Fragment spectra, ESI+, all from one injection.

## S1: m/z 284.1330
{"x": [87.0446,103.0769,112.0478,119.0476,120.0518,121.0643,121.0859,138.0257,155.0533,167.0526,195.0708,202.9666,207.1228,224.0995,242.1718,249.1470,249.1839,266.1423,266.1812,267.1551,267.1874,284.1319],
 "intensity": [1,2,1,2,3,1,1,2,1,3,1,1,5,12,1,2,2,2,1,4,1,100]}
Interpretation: Small ions: 121.0859 C5H13O3+, 87.0446 C4H7O2+. It comes off at 28 s.

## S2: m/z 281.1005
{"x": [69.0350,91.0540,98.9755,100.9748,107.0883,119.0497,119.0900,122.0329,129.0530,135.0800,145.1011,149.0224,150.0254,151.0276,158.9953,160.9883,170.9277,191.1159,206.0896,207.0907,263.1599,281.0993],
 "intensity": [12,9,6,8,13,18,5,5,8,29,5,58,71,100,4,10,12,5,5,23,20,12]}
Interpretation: Small ions: 145.1011 C11H13+, 91.0540 C7H7+. It comes off at 34 s.

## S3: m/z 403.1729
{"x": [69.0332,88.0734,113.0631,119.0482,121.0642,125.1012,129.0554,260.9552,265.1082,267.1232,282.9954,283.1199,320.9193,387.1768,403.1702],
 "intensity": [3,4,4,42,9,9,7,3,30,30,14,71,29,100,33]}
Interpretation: Not annotated. It comes off at 34 s.

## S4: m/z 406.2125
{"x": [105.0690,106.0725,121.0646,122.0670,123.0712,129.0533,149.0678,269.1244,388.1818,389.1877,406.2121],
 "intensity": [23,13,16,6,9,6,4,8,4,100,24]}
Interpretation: Tentative composition C22H30NO6+. What was isolated is the M+2 isotope of that ion. It comes off at 34 s.

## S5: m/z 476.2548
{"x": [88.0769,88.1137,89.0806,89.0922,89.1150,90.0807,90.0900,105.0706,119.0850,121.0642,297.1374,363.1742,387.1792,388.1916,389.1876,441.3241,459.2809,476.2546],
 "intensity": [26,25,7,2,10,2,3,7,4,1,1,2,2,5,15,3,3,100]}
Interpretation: Small ions: 119.0850 C9H11+, 105.0706 C8H9+, 90.0900 C4H12NO+. It comes off at 35 s.

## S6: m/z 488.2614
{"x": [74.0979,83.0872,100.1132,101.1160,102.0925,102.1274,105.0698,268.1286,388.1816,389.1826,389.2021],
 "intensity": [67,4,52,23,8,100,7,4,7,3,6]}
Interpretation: Small ions: 105.0698 C8H9+, 102.1274 C6H16N+. It comes off at 35 s.

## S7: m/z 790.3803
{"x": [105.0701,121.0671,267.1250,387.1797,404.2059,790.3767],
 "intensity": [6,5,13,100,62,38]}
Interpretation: C44H56NO12+; most likely C22H26O6 as [2M+NH4]+. No structure assigned. This ion alone may not settle the call. It comes off at 35 s.

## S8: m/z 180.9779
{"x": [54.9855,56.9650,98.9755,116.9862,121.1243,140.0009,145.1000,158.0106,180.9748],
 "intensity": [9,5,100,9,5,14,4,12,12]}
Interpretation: Likely inorganic or metal-containing ion. It comes off at 59 s.

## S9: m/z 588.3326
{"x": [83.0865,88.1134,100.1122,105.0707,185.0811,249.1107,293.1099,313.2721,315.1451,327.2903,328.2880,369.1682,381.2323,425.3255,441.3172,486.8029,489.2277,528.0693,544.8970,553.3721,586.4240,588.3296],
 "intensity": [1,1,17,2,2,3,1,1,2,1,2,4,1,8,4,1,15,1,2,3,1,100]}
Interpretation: Small ions: 105.0707 C8H9+, 100.1122 C6H14N+, 83.0865 C6H11+. It comes off at 87 s.

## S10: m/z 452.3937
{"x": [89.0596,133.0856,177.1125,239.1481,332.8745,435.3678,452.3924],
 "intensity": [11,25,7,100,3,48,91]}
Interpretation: Tentatively CCCCCCCCCCCCCCOCCOCCOCCOCCOCCO or a related isomer (C24H50O6, [M+NH4]+). Likely class: Organooxygen compounds. It comes off at 92 s.
Structure candidates for C24H50O6 [M+NH4]+, most likely first: 25% CCCCCCCCCCCCCCOCCOCCOCCOCCOCCO | 5% CCCCCCCCCCCCC(C)OCCOCCOCCOCCOCCO (in silico) | 70% other

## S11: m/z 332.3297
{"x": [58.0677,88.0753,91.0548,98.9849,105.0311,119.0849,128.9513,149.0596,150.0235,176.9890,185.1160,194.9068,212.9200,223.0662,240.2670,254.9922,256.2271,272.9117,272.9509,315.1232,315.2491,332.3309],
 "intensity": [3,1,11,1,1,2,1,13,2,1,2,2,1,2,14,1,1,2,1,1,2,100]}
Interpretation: Tentative composition C23H42N+. The call may need more than this one scan. It comes off at 102 s.

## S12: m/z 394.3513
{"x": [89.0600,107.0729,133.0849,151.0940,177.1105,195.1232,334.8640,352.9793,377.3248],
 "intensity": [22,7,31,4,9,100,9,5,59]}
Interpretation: Tentative composition C21H48NO5+. This scan alone may not settle the call. It comes off at 142 s.
Structure candidates for C21H44O5 [M+NH4]+, most likely first: 16% 2-[2-[2-(2-tridecoxyethoxy)ethoxy]ethoxy]ethanol, CCCCCCCCCCCCCOCCOCCOCCOCCO | 84% other

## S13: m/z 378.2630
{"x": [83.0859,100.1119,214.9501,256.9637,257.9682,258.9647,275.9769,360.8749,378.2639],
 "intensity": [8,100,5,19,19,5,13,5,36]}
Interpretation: C22H36NO4+; most likely C22H35NO4 as [M+H]+. No structure assigned. Likely class: Benzene and substituted derivatives. It comes off at 149 s.

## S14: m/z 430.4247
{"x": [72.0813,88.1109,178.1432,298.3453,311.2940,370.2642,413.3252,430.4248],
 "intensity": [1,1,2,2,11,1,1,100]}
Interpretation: Candidate ion formulas, none certain: C26H56NO3+, score 0.20. Small ions: 88.1109 C5H14N+, 72.0813 C4H10N+. It comes off at 153 s.

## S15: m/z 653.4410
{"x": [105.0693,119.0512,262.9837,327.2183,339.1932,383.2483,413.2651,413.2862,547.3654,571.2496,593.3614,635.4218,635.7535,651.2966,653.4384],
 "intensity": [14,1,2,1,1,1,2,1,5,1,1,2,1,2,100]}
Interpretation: Tentative composition C40H61O7+. This ion alone may not settle the call. It comes off at 346 s.

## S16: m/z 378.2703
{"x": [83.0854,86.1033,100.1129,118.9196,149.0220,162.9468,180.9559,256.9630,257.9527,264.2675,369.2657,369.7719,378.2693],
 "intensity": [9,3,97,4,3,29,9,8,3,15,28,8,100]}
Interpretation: Small ions: 100.1129 C6H14N+, 83.0854 C6H11+. It comes off at 375 s.

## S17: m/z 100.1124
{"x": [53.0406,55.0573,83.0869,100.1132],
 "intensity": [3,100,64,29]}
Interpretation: The ion is C6H14N+. Much of the strong signal is not assigned to this ion. It comes off at 393 s.

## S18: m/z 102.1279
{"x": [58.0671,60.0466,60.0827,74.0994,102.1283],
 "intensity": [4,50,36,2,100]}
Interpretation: Tentative composition C6H16N+. It comes off at 393 s.

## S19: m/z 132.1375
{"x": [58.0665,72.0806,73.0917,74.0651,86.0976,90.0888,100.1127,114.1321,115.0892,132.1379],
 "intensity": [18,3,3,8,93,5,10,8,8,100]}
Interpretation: The ion is C7H18NO+. This scan alone may not settle the call. It comes off at 404 s.

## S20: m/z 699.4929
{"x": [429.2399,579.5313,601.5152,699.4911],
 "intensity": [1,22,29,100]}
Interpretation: C37H73NaO8P+; most likely C37H73O8P as [M+Na]+. No structure assigned. Likely class: Glycerophospholipids. It comes off at 415 s.

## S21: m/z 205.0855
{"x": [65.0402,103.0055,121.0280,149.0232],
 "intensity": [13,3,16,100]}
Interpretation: C12H13O3+; most likely C12H12O3 as [M+H]+. No structure assigned. It comes off at 416 s.

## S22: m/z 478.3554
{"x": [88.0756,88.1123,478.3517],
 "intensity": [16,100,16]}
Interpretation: Tentative composition C28H48NO5+. It comes off at 417 s.

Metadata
Preparation in this study: Serum lipid extraction.
Study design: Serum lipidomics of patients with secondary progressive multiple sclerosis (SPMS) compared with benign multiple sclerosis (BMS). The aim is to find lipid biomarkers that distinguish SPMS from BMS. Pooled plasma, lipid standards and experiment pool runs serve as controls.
Method: LC-QTOF positive mode
Run type: standard
Material: lipid standards
Project: Metabolomics Workbench ST000688 - GNPS - Biomarkers for different types of Multiple Scelerosis (MS) (BMS vs SPMS lipidomics)
Tags: Metabolomics Workbench, ST000688, MS analysis
